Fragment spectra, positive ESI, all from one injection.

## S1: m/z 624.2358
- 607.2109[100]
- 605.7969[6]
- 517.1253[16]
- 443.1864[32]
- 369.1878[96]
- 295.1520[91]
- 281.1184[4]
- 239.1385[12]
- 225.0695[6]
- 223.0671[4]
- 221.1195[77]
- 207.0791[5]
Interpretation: Likely siloxane background ion. This scan alone may not settle the call. Retention time: 62.1 min.

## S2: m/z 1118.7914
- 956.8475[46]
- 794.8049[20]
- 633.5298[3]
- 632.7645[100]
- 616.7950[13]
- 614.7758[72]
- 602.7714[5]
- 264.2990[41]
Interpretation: The ion is C60H112NO17+. This scan alone may not settle the call. Some main peaks are unassigned, so the spectrum may be mixed. Retention time: 62.2 min.

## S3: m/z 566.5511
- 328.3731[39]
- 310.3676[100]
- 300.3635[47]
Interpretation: The ion is C36H72NO3+. This scan alone may not settle the call. Some main peaks are unassigned, so the spectrum may be mixed. Retention time: 62.2 min.

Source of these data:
Source: Homo sapiens
Acquired on: LTQ Orbitrap Velos
Preparation in this study: MPLEx chloroform/methanol extraction of cells; lipid (organic) phase dried and analysed by LC-MS/MS on an LTQ Orbitrap Velos, HSS T3 column, positive mode.
This injection: method: lipidomics LC-MS/MS, positive mode, HSS T3, LTQ Orbitrap Velos; treatment: mock infection (no virus); time: 36 h; material: primary lung fibroblasts
Title: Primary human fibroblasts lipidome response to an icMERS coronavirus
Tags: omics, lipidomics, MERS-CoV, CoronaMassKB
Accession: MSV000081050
